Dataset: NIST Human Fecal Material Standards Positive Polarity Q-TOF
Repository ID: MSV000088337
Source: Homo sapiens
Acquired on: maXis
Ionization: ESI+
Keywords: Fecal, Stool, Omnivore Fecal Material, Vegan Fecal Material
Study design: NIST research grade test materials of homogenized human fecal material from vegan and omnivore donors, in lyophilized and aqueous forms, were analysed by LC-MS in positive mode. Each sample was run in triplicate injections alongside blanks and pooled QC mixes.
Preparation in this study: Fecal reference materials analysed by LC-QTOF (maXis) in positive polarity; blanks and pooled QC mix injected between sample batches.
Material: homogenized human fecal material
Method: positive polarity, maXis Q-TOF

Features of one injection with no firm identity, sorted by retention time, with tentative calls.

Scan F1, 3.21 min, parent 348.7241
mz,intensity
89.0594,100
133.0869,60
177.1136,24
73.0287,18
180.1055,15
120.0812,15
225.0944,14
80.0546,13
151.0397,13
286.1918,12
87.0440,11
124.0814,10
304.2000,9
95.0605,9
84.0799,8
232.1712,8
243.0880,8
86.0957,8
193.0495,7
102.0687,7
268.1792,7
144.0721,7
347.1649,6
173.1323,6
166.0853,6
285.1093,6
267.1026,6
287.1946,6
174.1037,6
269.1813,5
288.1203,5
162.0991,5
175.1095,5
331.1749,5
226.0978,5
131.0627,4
Fragments with one fitting formula: 89.0594 C4H9O2+, 87.0440 C4H7O2+, 86.0957 C5H12N+, 84.0799 C5H10N+, 73.0287 C3H5O2+. Possible markers: 89.0594 (polyethylene glycol unit). No formula scored well. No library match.

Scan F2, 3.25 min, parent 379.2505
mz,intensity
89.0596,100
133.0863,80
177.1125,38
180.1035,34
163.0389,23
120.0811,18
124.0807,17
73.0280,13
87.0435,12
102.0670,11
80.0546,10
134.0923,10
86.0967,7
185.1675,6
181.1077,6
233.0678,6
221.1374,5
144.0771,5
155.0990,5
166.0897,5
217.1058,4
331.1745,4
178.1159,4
Fragments with one fitting formula: 89.0596 C4H9O2+, 87.0435 C4H7O2+, 86.0967 C5H12N+, 73.0280 C3H5O2+. Possible markers: 89.0596 (polyethylene glycol unit). No formula scored well. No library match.

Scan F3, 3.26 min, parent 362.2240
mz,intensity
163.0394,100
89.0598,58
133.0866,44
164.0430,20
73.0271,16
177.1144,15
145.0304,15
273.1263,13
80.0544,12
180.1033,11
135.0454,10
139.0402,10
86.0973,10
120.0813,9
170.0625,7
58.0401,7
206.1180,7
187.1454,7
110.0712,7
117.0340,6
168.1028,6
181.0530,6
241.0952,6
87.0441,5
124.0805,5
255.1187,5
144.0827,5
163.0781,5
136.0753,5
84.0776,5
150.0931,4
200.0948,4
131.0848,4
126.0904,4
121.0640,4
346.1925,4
Fragments with one fitting formula: 89.0598 C4H9O2+, 87.0441 C4H7O2+, 86.0973 C5H12N+, 73.0271 C3H5O2+. Possible markers: 89.0598 (polyethylene glycol unit). No formula scored well. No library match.

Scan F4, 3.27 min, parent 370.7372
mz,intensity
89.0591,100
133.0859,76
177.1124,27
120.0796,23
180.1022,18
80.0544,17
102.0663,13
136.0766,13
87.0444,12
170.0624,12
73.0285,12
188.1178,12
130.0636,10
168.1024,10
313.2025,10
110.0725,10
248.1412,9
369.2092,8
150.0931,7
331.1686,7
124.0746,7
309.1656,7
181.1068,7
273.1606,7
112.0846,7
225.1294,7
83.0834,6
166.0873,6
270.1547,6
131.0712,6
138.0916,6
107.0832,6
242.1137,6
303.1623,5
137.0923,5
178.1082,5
Fragments with one fitting formula: 89.0591 C4H9O2+, 87.0444 C4H7O2+, 73.0285 C3H5O2+. Possible markers: 89.0591 (polyethylene glycol unit). No formula scored well. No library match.

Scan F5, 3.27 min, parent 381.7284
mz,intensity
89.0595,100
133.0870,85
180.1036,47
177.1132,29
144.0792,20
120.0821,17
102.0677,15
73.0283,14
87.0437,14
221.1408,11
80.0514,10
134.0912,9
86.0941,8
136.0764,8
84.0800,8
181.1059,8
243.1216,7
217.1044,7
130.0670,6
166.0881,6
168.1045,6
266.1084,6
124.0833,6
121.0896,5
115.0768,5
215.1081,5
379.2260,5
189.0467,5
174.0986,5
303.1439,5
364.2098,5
Fragments with one fitting formula: 89.0595 C4H9O2+, 87.0437 C4H7O2+, 84.0800 C5H10N+, 80.0514 C5H6N+, 73.0283 C3H5O2+. Possible markers: 89.0595 (polyethylene glycol unit). No formula scored well. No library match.

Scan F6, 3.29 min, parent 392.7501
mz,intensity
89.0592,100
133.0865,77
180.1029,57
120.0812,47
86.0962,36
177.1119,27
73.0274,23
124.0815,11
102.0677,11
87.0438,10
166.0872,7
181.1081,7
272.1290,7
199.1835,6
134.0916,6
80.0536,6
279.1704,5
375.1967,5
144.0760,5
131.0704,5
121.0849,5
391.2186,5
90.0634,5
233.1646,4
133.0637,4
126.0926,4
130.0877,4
Fragments with one fitting formula: 89.0592 C4H9O2+, 87.0438 C4H7O2+, 86.0962 C5H12N+, 73.0274 C3H5O2+. Possible markers: 89.0592 (polyethylene glycol unit), 86.0962 (leucine or isoleucine immonium). No formula scored well. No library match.

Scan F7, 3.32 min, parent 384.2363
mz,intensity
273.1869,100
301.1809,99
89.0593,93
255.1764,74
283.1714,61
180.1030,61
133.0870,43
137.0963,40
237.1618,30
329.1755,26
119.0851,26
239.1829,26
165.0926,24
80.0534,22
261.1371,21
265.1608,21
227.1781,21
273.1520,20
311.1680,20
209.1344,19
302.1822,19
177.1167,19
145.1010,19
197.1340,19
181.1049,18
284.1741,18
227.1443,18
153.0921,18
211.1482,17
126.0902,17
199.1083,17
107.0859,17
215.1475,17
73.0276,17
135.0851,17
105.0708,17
Fragments with one fitting formula: 105.0708 C8H9+, 89.0593 C4H9O2+, 73.0276 C3H5O2+. Possible markers: 89.0593 (polyethylene glycol unit). No formula scored well. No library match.

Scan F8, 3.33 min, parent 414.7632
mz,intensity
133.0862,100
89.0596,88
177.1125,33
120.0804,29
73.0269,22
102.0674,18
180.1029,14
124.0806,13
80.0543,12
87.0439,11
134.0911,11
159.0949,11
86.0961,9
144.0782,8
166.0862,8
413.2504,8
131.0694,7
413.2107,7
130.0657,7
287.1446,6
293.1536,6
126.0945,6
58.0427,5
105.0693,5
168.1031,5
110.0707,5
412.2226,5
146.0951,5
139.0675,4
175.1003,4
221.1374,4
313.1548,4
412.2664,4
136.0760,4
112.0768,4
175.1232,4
Fragments with one fitting formula: 89.0596 C4H9O2+, 87.0439 C4H7O2+, 86.0961 C5H12N+. Possible markers: 89.0596 (polyethylene glycol unit). No formula scored well. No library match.

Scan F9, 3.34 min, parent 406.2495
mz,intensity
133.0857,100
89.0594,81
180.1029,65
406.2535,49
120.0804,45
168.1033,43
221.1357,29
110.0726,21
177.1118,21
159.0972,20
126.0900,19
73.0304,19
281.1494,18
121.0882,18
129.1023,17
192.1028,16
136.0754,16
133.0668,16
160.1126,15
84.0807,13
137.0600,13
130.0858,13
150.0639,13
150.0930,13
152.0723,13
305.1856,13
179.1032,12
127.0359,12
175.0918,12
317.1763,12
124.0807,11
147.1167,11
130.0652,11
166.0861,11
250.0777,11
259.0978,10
Fragments with one fitting formula: 89.0594 C4H9O2+, 84.0807 C5H10N+. Possible markers: 89.0594 (polyethylene glycol unit). No formula scored well. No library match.

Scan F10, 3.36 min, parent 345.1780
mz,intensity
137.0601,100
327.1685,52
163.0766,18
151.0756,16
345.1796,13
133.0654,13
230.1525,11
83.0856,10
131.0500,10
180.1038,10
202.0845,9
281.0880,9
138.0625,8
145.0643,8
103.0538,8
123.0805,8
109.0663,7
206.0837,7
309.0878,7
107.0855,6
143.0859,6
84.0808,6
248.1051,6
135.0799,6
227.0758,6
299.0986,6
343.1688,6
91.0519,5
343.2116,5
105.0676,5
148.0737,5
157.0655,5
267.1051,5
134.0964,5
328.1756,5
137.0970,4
Mass differences fit H2O to 327.1685. Fragments with one fitting formula: 84.0808 C5H10N+, 83.0856 C6H11+. Ranked ion formulas (unconfirmed): C14H25N4O6+, score 0.32. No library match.

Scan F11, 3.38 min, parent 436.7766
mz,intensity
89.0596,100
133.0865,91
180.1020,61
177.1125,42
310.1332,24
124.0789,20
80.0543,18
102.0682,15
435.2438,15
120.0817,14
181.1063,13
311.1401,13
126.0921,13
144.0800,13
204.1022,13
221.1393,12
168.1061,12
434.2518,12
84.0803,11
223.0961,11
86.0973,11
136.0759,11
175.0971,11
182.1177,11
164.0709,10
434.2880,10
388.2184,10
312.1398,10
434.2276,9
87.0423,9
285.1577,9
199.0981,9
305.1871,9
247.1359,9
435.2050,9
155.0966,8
Fragments with one fitting formula: 120.0817 C8H10N+, 89.0596 C4H9O2+, 86.0973 C5H12N+, 84.0803 C5H10N+. Possible markers: 89.0596 (polyethylene glycol unit). No formula scored well. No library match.

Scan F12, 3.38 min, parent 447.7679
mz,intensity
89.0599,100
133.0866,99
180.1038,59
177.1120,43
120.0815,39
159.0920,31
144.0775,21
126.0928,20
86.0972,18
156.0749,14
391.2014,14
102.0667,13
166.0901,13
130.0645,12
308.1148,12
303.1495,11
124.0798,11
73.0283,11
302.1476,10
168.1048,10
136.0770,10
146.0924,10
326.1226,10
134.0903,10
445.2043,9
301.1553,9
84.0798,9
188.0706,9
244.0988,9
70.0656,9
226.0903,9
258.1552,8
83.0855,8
Fragments with one fitting formula: 120.0815 C8H10N+, 89.0599 C4H9O2+, 86.0972 C5H12N+, 84.0798 C5H10N+, 83.0855 C6H11+, 73.0283 C3H5O2+, 70.0656 C4H8N+. Possible markers: 120.0815 (phenylalanine immonium), 89.0599 (polyethylene glycol unit), 86.0972 (leucine or isoleucine immonium). No formula scored well. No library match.

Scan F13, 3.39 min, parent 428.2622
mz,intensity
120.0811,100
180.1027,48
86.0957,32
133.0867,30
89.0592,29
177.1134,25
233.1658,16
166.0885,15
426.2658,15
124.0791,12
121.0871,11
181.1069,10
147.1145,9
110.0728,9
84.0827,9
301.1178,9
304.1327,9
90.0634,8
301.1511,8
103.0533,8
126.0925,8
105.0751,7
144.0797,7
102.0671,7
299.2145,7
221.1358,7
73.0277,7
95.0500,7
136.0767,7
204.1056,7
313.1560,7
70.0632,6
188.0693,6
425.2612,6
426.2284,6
Fragments with one fitting formula: 89.0592 C4H9O2+, 86.0957 C5H12N+, 73.0277 C3H5O2+. Possible markers: 89.0592 (polyethylene glycol unit), 86.0957 (leucine or isoleucine immonium). No formula scored well. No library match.

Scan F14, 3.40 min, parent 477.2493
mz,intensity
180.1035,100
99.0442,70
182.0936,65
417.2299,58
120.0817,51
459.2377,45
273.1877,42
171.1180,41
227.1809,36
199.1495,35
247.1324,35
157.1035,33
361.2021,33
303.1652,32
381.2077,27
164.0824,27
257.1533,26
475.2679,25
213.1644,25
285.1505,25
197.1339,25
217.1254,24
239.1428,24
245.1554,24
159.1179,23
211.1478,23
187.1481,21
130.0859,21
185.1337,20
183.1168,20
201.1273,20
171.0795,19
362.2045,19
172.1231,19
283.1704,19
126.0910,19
Mass differences fit H2O to 459.2377, C2H4O2 to 417.2299. Fragments with one fitting formula: 171.1180 C13H15+, 159.1179 C12H15+, 120.0817 C8H10N+. Possible markers: 120.0817 (phenylalanine immonium). Ranked ion formulas (unconfirmed): C25H38N2O5P+, score 0.11. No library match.

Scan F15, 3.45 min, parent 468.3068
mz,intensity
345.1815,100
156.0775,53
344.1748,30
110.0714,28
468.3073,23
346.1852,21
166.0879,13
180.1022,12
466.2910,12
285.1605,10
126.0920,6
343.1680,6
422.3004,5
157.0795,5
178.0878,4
Best ion formula, uncertain: C24H42N3O6+. This scan alone may not settle the call. Some main peaks are unassigned, so the spectrum may be mixed.

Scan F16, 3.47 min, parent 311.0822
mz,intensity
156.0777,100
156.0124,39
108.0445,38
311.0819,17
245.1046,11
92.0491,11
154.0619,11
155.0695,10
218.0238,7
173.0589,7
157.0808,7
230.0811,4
Likely Sulfadimethoxine, COc1cc(NS(=O)(=O)c2ccc(N)cc2)nc(OC)n1 (C12H14N4O4S, [M+H]+). Likely class: Benzene and substituted derivatives. Confidence 0.79.
Candidates for C12H14N4O4S [M+H]+, with the chance of each: Sulfadimethoxine, COc1cc(NS(=O)(=O)c2ccc(N)cc2)nc(OC)n1 79% | sulphamoprine, COc1cc(OC)nc(NS(=O)(=O)c2ccc(N)cc2)n1 9% | Sulfadoxine, COc1ncnc(NS(=O)(=O)c2ccc(N)cc2)c1OC 5% | other 7%
Fragment ions: 92.0491 C6H6N+ (piece *c1ccc(N)cc1) | 108.0445 C6H6NO+ | 154.0619 C6H8N3O2+ (piece *Nc1cc(OC)nc(OC)n1) | 156.0124 C6H6NO2S+ (piece *S(=O)(=O)c1ccc(N)cc1) | 156.0777 C6H10N3O2+ (piece *Nc1cc(OC)nc(OC)n1) | 218.0238 C6H8N3O4S+ (piece *S(=O)(=O)Nc1cc(OC)nc(OC)n1) | 245.1046 C12H13N4O2+ loss of H2O2S | 311.0819 C12H15N4O4S+ precursor
